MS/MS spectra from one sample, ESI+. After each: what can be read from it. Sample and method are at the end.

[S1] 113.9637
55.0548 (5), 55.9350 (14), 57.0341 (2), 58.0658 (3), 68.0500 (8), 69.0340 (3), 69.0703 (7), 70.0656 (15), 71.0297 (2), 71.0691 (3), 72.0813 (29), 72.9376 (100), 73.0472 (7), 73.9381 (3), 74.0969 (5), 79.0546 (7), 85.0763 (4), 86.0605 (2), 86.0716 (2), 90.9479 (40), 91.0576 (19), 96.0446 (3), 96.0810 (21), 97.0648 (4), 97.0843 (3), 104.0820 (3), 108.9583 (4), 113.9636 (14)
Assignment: Likely iron adduct ion: FeC2H4NO+. A better scan would help confirm this. Retention 66 s.

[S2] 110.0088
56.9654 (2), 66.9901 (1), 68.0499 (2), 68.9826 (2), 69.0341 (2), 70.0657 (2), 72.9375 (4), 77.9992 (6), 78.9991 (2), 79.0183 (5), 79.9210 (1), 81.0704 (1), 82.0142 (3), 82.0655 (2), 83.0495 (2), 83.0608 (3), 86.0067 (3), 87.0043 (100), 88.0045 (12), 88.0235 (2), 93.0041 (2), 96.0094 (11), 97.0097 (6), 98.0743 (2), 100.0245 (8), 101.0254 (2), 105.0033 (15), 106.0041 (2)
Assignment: Likely magnesium adduct ion: MgC3H4NO2+. Retention 66 s.

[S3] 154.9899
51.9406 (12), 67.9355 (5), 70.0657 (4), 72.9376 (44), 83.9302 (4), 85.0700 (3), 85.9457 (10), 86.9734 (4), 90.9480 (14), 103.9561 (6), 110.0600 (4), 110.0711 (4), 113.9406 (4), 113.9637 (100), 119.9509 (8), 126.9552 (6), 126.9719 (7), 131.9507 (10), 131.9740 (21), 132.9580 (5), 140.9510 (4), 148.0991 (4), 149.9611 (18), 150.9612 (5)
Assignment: Likely inorganic or metal-containing ion. Retention 68 s.

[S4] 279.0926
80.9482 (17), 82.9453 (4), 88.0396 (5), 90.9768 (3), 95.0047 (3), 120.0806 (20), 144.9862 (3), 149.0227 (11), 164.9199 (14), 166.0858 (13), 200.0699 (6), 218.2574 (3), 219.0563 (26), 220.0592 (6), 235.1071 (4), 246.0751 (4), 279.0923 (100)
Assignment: Fragments with one fitting formula: 120.0806 C8H10N+, 88.0396 C3H6NO2+. Retention 68 s.

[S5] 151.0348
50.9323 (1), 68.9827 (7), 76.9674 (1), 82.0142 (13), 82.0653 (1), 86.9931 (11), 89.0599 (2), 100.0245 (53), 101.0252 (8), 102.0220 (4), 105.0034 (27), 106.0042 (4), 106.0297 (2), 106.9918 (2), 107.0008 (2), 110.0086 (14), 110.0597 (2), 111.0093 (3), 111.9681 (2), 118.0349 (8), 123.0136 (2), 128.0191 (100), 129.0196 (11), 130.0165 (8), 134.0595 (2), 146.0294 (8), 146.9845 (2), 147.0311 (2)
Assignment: Likely magnesium adduct ion: MgC5H7N2O2+. Retention 69 s.

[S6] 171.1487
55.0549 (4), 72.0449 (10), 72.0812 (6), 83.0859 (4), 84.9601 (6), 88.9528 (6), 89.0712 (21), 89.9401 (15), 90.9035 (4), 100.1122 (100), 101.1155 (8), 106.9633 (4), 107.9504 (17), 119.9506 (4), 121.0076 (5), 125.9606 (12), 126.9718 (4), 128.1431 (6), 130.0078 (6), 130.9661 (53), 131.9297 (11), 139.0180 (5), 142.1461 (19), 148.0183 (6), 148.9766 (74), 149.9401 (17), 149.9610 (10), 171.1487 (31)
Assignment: Ion C9H19N2O+, likely [M+H]+ of C9H18N2O; structure open. Some main peaks are unassigned, so the spectrum may be mixed. Retention 73 s.

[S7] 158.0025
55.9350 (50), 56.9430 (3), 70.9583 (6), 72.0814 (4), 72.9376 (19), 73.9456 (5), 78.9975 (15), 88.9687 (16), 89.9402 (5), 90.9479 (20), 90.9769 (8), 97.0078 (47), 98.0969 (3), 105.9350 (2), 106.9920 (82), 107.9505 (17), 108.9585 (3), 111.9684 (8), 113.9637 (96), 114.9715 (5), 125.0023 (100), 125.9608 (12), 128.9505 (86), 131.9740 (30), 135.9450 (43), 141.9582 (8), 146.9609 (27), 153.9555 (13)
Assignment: Likely inorganic or metal-containing ion. A better scan would help confirm this. Retention 74 s.

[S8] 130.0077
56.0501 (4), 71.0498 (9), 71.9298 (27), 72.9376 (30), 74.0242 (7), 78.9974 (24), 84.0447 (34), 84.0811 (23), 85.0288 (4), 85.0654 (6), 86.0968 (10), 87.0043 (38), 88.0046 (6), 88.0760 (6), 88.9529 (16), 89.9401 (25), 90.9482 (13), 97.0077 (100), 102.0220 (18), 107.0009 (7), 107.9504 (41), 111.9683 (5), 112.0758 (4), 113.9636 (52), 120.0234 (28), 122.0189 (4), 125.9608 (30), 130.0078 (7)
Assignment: No confident match or formula. Retention 76 s.

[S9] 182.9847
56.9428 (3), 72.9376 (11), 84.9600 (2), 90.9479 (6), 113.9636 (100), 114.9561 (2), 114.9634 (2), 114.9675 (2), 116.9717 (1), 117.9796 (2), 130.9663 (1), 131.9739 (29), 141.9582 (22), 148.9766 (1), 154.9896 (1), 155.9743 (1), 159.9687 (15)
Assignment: Likely inorganic or metal-containing ion. Retention 76 s.

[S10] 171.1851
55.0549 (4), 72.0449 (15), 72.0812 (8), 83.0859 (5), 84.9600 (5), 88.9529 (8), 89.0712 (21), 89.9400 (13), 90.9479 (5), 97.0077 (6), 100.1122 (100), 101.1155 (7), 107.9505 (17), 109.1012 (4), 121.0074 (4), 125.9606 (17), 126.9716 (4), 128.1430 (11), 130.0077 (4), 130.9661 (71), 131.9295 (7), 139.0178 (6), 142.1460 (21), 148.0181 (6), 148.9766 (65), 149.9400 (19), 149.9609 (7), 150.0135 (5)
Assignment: Ion C10H23N2+, likely [M+H]+ of C10H22N2; structure open. Some main peaks are unassigned, so the spectrum may be mixed. Retention 77 s.

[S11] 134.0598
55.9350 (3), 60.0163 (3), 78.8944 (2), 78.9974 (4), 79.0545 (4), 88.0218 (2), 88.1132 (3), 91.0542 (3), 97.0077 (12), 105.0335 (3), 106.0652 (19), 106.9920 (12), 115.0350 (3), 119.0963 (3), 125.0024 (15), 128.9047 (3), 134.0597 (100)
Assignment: The ion is C8H8NO+. Retention 79 s.

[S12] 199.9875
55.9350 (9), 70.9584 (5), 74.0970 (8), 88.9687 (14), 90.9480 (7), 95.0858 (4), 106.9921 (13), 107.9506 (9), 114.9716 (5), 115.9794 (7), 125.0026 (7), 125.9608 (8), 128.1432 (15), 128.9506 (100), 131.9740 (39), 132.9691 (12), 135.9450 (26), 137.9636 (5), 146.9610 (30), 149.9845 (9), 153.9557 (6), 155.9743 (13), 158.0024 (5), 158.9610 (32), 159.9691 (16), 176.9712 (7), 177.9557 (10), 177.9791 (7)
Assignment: Likely inorganic or metal-containing ion. Retention 84 s.

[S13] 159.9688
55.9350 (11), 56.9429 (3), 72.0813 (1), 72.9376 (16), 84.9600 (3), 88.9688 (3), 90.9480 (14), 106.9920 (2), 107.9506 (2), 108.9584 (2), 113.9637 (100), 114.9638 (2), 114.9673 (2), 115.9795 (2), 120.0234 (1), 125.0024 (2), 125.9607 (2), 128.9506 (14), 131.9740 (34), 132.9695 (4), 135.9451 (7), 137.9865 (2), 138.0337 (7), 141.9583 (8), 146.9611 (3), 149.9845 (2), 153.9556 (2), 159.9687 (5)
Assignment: Likely inorganic or metal-containing ion. Retention 84 s.

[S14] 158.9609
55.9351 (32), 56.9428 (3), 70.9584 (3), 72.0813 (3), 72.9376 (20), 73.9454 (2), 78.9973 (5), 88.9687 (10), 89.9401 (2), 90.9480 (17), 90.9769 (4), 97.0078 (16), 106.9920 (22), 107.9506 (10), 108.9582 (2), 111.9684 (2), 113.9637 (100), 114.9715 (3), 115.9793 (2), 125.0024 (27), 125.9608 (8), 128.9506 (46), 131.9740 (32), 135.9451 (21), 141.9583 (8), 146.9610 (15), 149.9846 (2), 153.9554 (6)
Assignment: Likely inorganic or metal-containing ion. Retention 84 s.

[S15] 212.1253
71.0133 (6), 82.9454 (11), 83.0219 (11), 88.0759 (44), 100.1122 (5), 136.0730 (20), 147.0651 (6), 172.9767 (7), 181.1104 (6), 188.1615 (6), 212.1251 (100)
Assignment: Ion C9H19NNaO3+, likely [M+Na]+ of C9H19NO3; structure open. Another ion of the same compound would help confirm this. Retention 86 s.
Peak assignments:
m/z 71.0133 C3H3O2+
m/z 88.0759 C4H10NO+
m/z 100.1122 C6H14N+
m/z 136.0730 C6H11NNaO+ loss of C3H8O2
m/z 212.1251 C9H19NNaO3+ precursor

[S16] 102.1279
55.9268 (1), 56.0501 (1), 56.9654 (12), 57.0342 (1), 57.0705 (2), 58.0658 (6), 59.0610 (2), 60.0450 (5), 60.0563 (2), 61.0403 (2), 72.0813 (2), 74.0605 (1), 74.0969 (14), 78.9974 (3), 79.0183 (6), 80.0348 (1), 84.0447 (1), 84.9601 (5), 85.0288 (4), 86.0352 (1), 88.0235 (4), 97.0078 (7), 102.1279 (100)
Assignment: Tentatively Triethylamine, CCN(CC)CC (C6H15N, [M+H]+). Retention 86 s.

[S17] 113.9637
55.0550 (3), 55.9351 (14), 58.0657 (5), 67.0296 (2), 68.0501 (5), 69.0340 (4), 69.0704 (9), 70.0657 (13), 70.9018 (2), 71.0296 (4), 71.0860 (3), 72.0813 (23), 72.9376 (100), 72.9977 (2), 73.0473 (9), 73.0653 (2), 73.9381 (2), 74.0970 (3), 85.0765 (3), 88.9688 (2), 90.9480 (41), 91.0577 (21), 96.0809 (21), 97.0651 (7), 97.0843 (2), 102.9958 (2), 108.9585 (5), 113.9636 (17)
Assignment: Likely iron adduct ion: FeC2H4NO+. Retention 87 s.

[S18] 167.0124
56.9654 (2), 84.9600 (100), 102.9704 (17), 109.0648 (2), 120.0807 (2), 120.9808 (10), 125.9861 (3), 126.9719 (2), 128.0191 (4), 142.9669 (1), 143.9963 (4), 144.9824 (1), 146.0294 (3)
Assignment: Likely inorganic or metal-containing ion. Retention 88 s.

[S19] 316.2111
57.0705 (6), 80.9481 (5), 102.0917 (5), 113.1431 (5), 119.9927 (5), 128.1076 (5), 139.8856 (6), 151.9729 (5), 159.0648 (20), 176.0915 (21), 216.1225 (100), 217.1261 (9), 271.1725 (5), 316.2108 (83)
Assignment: Tentatively COC(=O)CCC(=O)OCCN1C(C)(C)CC(O)CC1(C)C (C16H29NO5, [M+H]+). Retention 90 s.
Candidates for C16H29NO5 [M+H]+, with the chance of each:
COC(=O)CCC(=O)OCCN1C(C)(C)CC(O)CC1(C)C, p=61%
C=C(CC(=O)OC)OOCCN1C(C)(C)CC(O)CC1(C)C, p=6%
COC(=O)CCC(=O)OCCN1C(C)(C)CCC(O)C1(C)C, p=3%
something else, p=30%
Peak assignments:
m/z 57.0705 C4H9+
m/z 102.0917 C5H12NO+
m/z 119.9927 C2H2NO5+
m/z 128.1076 C7H14NO+
m/z 159.0648 C7H11O4+
m/z 176.0915 C7H14NO4+
m/z 216.1225 C10H18NO4+
m/z 316.2108 C16H30NO5+ precursor

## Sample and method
Sample origin: Homo sapiens
MS platform: Q Exactive
Study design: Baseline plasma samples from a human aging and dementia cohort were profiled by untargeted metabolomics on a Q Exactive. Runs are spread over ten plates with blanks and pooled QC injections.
This injection: material: blood plasma
Project: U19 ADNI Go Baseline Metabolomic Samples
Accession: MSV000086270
